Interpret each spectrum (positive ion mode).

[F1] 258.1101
184.073 100 C5H15NO4P+ (loss of C3H6O2)
104.109 85
125.000 79 C2H6O4P+
98.983 20
140.068 16
258.109 12 precursor
198.974 9
167.981 8
185.077 7
105.108 5
Which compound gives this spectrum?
Composition C8H21NO6P+; not identified further. Class: Glycerophospholipids. A better scan would help confirm this. (p = 0.97). Retention 20 s.

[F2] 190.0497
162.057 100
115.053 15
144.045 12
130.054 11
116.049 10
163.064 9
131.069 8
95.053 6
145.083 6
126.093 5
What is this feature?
Composition C10H8NO3+; not identified further. A better scan would help confirm this. Retention 78 s.

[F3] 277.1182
120.082 100 C8H10N+
204.043 26
124.087 20
166.089 17
108.044 16 C6H6NO+
156.012 10
186.098 9
121.088 9
122.072 9
213.112 9
Identity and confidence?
C14H17N2O4+; most likely C14H16N2O4 as [M+H]+. No structure assigned. Class: Carboxylic acids and derivatives. A better scan would help confirm this. (p = 0.78). Retention 168 s.

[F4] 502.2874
185.164 100
290.161 73 C13H24NO6+
213.160 63 C11H21N2O2+
183.078 30 C11H9N3+•
201.091 28 C13H13O2+
155.083 24
173.092 21 C7H13N2O3+
272.148 18
161.094 17 C9H11N3+•
201.120 17
What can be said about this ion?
C22H40N5O8+; most likely C22H39N5O8 as [M+H]+. No structure assigned. Class: Polypeptides. A better scan would help confirm this. (p = 0.90). Retention 173 s.

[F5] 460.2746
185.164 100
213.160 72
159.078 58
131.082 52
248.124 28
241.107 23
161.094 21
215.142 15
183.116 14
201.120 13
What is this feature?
Unassigned. Retention 177 s.

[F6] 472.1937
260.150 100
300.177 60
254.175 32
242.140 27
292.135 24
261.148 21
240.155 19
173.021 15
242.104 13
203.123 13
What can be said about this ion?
Unassigned. Retention 181 s.

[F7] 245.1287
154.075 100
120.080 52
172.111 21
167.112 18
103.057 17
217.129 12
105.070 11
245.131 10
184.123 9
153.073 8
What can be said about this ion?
Ion formula probably C14H17N2O2+. A better scan would help confirm this. Much of the strong signal is not assigned to this ion. Retention 184 s.

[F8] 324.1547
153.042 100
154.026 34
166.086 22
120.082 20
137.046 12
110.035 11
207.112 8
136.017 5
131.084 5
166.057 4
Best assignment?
Fragments with one fitting formula: 120.082 C8H10N+. Often a marker: 120.082 (phenylalanine immonium); isomers are possible. Tentative formulas, best first: C15H22N3O5+ (score 0.26, explains 74%). Retention 191 s.

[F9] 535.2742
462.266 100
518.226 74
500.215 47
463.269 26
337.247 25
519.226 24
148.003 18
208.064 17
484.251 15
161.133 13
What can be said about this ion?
Fragments with one fitting formula: 161.133 C12H17+. Retention 215 s.

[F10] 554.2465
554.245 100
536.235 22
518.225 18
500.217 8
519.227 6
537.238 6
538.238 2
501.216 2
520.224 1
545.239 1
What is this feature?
Losses from the precursor: 3 H2O to 500.217. Tentative formulas, best first: C27H35F3N3O6+ (score 0.11, explains 66%). Retention 225 s.

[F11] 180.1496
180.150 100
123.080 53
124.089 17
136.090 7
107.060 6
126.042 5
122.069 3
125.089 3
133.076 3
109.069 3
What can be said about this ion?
Losses from the precursor: C4H8 to 124.089. Fragments with one fitting formula: 107.060 C6H7N2+. Retention 252 s.

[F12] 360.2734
173.118 100 C9H17O3+
155.107 44 C9H15O2+
196.135 38
187.133 31 C10H19O3+
109.097 26
360.271 17 precursor
125.096 15 C8H13O+
226.174 14
246.171 13 C12H24NO4+
228.164 12
What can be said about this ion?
Ion formula probably C19H38NO5+. (p = 0.80). Retention 267 s.

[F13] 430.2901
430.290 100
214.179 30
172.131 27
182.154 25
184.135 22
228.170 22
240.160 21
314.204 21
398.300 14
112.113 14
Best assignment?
Fragments with one fitting formula: 112.113 C7H14N+. Retention 282 s.

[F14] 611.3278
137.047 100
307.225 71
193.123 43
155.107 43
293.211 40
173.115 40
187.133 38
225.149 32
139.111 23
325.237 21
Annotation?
Fragments with one fitting formula: 155.107 C9H15O2+. Retention 289 s.

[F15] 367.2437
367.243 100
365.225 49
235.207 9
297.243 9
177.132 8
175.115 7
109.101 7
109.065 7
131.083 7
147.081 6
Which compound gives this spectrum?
Ion formula probably C19H36NaO5+. This ion alone may not settle the call. Retention 309 s.

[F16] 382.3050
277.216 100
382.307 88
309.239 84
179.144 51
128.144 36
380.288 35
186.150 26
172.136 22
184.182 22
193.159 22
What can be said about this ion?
Fragments with one fitting formula: 128.144 C8H18N+. Retention 309 s.

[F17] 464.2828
137.045 100
126.025 71
201.164 56 C15H21+
215.180 54 C16H23+
208.057 29 C11H12O2S+•
135.119 29
464.288 28 precursor
243.176 21 C17H23O+
159.117 21 C12H15+
147.116 20 C11H15+
Which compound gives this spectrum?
Ion formula probably C26H42NO4S+. Class: Steroids and steroid derivatives. (p = 0.79). Retention 314 s.

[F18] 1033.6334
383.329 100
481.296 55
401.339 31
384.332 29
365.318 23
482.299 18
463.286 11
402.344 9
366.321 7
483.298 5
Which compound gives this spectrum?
Ion formula probably C54H97O14S2+. Retention 319 s.

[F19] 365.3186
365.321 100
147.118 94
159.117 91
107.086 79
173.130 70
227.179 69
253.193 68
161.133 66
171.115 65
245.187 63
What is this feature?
Ion formula probably C27H41+. This ion alone may not settle the call. Retention 319 s.

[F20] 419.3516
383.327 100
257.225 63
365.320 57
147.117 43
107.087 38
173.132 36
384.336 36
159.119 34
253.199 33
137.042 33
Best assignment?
Composition C27H47O3+; not identified further. A better scan would help confirm this. Retention 322 s.

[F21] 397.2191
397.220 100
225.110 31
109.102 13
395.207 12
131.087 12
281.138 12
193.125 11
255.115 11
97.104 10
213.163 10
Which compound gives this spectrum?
Fragments with one fitting formula: 109.102 C8H13+. Retention 328 s.

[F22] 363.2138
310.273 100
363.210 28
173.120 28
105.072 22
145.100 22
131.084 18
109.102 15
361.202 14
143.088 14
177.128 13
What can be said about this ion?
Ion formula probably C19H32NaO5+. The call may need more than this one scan. Much of the strong signal is not assigned to this ion. Retention 329 s.

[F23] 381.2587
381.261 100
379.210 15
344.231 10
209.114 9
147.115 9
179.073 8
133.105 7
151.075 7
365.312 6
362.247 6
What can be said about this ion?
Ion formula probably C20H38NaO5+. This ion alone may not settle the call. Retention 335 s.

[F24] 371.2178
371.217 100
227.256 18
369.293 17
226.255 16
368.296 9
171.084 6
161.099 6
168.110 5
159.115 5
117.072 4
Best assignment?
Ion formula probably C21H32NaO4+. Retention 341 s.

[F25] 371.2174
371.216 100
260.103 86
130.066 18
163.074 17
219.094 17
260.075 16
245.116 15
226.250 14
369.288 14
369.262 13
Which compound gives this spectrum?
Fragments with one fitting formula: 130.066 C9H8N+. Often a marker: 130.066 (indole methylene); isomers are possible. Retention 346 s.

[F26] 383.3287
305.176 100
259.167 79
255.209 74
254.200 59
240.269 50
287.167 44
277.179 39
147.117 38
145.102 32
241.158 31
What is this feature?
Ion formula probably C27H43O+. Much of the strong signal is not assigned to this ion. Retention 353 s.

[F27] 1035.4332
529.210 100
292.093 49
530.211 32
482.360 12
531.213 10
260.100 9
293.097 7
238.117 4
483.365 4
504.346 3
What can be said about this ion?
Ion formula probably C64H60N4NaO8+. Much of the strong signal is not assigned to this ion. Retention 360 s.

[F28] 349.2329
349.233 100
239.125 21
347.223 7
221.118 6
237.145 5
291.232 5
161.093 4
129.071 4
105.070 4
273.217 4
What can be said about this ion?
Fragments with one fitting formula: 105.070 C8H9+. Retention 362 s.

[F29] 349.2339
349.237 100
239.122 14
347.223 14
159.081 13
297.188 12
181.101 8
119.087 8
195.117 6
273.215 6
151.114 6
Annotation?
Fragments with one fitting formula: 119.087 C9H11+. Retention 364 s.

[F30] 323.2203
291.195 100 C18H27O3+ (loss of CH4O)
323.219 35 precursor
292.195 30
109.030 18
137.097 18 C9H13O+
151.112 17 C10H15O+
105.074 15
263.200 14 C17H27O2+ (loss of C2H4O2)
123.044 11 C7H7O2+
121.104 11
Best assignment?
Ion formula probably C19H31O4+. (p = 0.79). Retention 364 s.

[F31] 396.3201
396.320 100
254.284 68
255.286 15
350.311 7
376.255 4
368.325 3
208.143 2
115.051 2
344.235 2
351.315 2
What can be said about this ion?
Tentative formulas, best first: C22H42N3O3+ (score 0.39, explains 39%). Retention 367 s.

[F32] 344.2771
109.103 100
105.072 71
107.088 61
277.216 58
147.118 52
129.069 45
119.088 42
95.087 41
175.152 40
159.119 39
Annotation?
No annotation. Retention 374 s.

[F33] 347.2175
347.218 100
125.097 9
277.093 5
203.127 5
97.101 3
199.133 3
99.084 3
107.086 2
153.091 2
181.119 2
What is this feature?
Fragments with one fitting formula: 107.086 C8H11+, 97.101 C7H13+. Retention 384 s.

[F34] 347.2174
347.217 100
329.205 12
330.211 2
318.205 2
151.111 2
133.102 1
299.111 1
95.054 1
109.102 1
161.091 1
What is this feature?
Fragments with one fitting formula: 161.091 C6H13N2O3+, 133.102 C10H13+, 109.102 C8H13+. Tentative formulas, best first: C16H31N2O6+ (score 0.35, explains 59%). Retention 390 s.

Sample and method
Source given for the study: animalia
Acquired on: maXis
Preparation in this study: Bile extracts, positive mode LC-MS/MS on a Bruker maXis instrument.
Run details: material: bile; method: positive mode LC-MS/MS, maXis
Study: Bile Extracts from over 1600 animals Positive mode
